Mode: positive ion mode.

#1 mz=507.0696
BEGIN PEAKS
- 120.081; I=16.3 "C8H10N+"
- 166.086; I=4.5 "C9H12NO2+"
- 201.123; I=4.8
- 212.092; I=10.7
- 224.056; I=5.0 "C10H10NO5+"
- 229.118; I=4.4
- 262.108; I=6.6
- 266.011; I=8.4 "C11H8NO5S+"
- 284.022; I=12.5 "C11H10NO6S+"
- 307.038; I=4.3 "C13H11N2O5S+"
- 314.995; I=46.0
- 325.048; I=5.8 "C13H13N2O6S+"
- 333.006; I=46.9 "C15H9O7S+"
- 351.017; I=30.8 "C15H11O8S+"
- 353.044; I=6.1 "C14H13N2O7S+"
- 356.022; I=37.9 "C17H10NO6S+"
- 359.159; I=4.2
- 374.033; I=48.2 "C17H12NO7S+"
- 375.035; I=6.1
- 384.017; I=26.9 "C18H10NO7S+"
- 392.043; I=17.9 "C17H14NO8S+"
- 402.028; I=100.0 "C18H12NO8S+"
- 403.031; I=13.9
- 420.038; I=68.0 "C18H14NO9S+"
- 421.041; I=8.3
- 425.044; I=9.8 "C20H13N2O7S+"
- 438.049; I=17.1 "C18H16NO10S+"
- 443.055; I=31.4 "C20H15N2O8S+"
- 453.038; I=14.6 "C21H13N2O8S+"
- 461.065; I=30.4 "C20H17N2O9S+"
- 462.067; I=6.1
- 471.049; I=86.3 "C21H15N2O9S+"
- 472.053; I=15.1
- 489.060; I=95.8 "C21H17N2O10S+"
- 490.063; I=16.1
- 507.070; I=55.4 "precursor"
END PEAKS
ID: Tentative composition C21H19N2O11S+. RT = 3.8 min

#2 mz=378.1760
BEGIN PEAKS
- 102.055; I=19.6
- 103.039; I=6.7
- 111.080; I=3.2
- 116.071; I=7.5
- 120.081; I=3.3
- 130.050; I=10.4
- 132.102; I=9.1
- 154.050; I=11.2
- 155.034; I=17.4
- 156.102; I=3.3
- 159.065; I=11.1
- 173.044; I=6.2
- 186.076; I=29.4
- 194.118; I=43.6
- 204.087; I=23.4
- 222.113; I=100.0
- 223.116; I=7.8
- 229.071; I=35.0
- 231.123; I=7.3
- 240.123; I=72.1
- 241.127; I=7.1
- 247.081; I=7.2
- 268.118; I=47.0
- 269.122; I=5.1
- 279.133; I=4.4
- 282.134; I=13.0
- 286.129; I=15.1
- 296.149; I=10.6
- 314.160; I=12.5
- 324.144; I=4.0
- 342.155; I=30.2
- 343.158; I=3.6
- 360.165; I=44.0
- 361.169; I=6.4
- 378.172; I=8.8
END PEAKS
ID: Losses from the precursor: H2O to 360.165, 2 H2O to 342.155, CH2O2 + H2O to 314.160. Formula candidates: C16H28NO9+ (87% of fragment height). Under C16H28NO9+: fragments: 360.165 C16H26NO8+, 342.155 C16H24NO7+, 314.160 C15H24NO6+, 296.149 C15H22NO5+, 286.129 C13H20NO6+, 282.134 C14H20NO5+, 268.118 C13H18NO5+, 247.081 C10H15O7+, 240.123 C12H18NO4+, 231.123 C11H19O5+, 229.071 C10H13O6+, 204.087 C8H14NO5+, 194.118 C11H16NO2+, 186.076 C8H12NO4+, 173.044 C7H9O5+, 159.065 C7H11O4+, 155.034 C7H7O4+, 154.050 C7H8NO3+, 132.102 C6H14NO2+, 130.050 C5H8NO3+, 116.071 C5H10NO2+, 103.039 C4H7O3+, 102.055 C4H8NO2+. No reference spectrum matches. RT = 2.6 min

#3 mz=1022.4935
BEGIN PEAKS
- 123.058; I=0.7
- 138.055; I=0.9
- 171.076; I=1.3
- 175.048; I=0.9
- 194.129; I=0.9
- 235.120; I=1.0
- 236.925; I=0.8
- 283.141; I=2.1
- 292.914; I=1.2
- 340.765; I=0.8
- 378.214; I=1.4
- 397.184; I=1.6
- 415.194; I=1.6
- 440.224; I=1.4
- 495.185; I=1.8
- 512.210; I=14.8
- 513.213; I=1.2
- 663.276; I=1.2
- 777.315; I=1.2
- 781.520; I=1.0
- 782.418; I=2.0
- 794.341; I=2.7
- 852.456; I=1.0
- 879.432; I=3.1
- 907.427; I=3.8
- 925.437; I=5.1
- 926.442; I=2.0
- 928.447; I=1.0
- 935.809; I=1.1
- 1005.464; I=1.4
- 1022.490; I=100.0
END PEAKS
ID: Fragments with one fitting formula: 171.076 C7H11N2O3+, 138.055 C7H8NO2+. No formula scored well. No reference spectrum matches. RT = 2.5 min

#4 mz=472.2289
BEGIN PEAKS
- 171.076; I=6.3 "C7H11N2O3+"
- 184.097; I=13.4 "C9H14NO3+"
- 212.092; I=100.0 "C10H14NO4+"
- 213.095; I=7.8
- 253.166; I=3.3
- 302.171; I=25.0 "C13H24N3O5+"
- 314.219; I=6.4
- 325.176; I=5.2 "C16H25N2O5+"
- 427.303; I=7.9
- 428.306; I=4.7
END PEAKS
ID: Likely formula C21H33N3O9 ([M+H]+, ion C21H34N3O9+). RT = 2.9 min

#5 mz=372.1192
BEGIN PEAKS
- 108.056; I=24.1 "C5H6N3+"
- 110.071; I=7.5 "C5H8N3+"
- 116.071; I=9.7 "C5H10NO2+"
- 129.070; I=6.5 "C10H9+"
- 132.102; I=6.9
- 145.065; I=4.3 "C10H9O+"
- 154.061; I=100.0 "C6H8N3O2+"
- 157.065; I=8.7 "C11H9O+"
- 173.060; I=4.8 "C11H9O2+"
- 175.075; I=4.9 "C11H11O2+"
- 213.087; I=4.2 "C9H13N2O4+"
- 213.123; I=8.3
- 236.118; I=9.6 "C15H14N3+"
- 238.108; I=7.8
- 238.134; I=11.2 "C15H16N3+"
- 242.066; I=4.6 "C10H12NO6+"
- 252.123; I=12.2
- 264.113; I=52.3 "C16H14N3O+"
- 265.116; I=5.6
- 266.129; I=31.0 "C16H16N3O+"
- 267.134; I=4.2
- 270.133; I=8.0
- 281.149; I=3.8
- 282.124; I=50.6 "C16H16N3O2+"
- 283.128; I=7.6
- 284.113; I=5.3
- 292.108; I=94.7 "C17H14N3O2+"
- 293.112; I=10.7
- 298.129; I=6.0
- 308.102; I=6.1
- 309.144; I=3.8
- 310.119; I=82.1 "C17H16N3O3+"
- 311.122; I=9.8
- 327.155; I=28.6
- 354.108; I=8.4 "C18H16N3O5+"
- 372.120; I=10.5 "precursor"
END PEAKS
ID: Likely formula C18H17N3O6 ([M+H]+, ion C18H18N3O6+). RT = 2.4 min

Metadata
Source: Streptomyces sp. CF386
Mass spectrometer: Q Exactive
Study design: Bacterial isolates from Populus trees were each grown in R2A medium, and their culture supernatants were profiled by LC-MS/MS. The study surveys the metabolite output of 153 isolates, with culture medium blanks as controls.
Sample metadata: method: C18 reverse phase, positive mode, Q Exactive; strain: Streptomyces sp. CF386; medium: R2A; material: culture supernatant; extract: methanol-water (1:1)
Study: Populus trees 153 microbial isolates
MassIVE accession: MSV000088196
